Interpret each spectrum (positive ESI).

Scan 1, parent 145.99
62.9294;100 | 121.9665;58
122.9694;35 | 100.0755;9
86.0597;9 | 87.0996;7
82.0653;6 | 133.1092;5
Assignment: Likely inorganic or metal-containing ion. This scan alone may not settle the call. Elutes at 976 s.

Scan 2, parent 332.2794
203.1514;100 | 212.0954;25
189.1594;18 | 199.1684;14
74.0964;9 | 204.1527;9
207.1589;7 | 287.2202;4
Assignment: By mass alone: 74.0964 C4H12N+. No confident formula. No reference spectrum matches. Elutes at 971 s.

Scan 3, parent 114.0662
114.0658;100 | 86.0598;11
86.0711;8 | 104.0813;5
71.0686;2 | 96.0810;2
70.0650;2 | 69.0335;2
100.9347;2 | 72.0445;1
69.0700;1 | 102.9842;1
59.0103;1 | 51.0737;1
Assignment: By mass alone: 86.0711 C3H8N3+, 86.0598 C4H8NO+, 72.0445 C3H6NO+, 70.0650 C4H8N+, 69.0700 C5H9+, 69.0335 C4H5O+. Commonly read as 70.0650 (proline immonium), though other structures fit. No confident formula. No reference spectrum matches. Elutes at 979 s.

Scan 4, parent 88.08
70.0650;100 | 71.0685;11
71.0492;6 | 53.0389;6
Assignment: No confident formula. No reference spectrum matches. Elutes at 964 s.

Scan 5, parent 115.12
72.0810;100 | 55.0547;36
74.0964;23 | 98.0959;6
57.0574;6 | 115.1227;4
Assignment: No confident formula. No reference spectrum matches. Elutes at 964 s.

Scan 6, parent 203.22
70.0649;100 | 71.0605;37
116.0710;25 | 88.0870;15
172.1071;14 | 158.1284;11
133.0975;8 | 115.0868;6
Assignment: No confident formula. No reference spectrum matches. Elutes at 964 s.

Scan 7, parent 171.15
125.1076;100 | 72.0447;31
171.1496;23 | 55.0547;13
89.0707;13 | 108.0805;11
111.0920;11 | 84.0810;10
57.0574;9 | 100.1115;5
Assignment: By mass alone: 125.1076 C7H13N2+, 111.0920 C6H11N2+, 89.0707 C3H9N2O+, 84.0810 C5H10N+, 72.0447 C3H6NO+, 55.0547 C4H7+. No confident formula. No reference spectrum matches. Elutes at 961 s.

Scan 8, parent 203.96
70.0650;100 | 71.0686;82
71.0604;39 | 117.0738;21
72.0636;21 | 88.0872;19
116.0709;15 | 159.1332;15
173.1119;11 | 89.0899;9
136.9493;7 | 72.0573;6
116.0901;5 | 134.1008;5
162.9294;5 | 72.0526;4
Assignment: No confident formula. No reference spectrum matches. Elutes at 978 s.

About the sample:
Source: Homo sapiens
MS platform: Q Exactive
Preparation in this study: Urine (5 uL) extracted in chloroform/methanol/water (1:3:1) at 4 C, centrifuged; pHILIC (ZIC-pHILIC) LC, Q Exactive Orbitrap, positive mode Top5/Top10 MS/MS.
Extract: chloroform/methanol/water (1:3:1)
Method: pHILIC, Q Exactive, positive mode MS/MS
Clinical group: resistant hypertension patients
Smoking: NonSmoker
Material: urine
Dataset: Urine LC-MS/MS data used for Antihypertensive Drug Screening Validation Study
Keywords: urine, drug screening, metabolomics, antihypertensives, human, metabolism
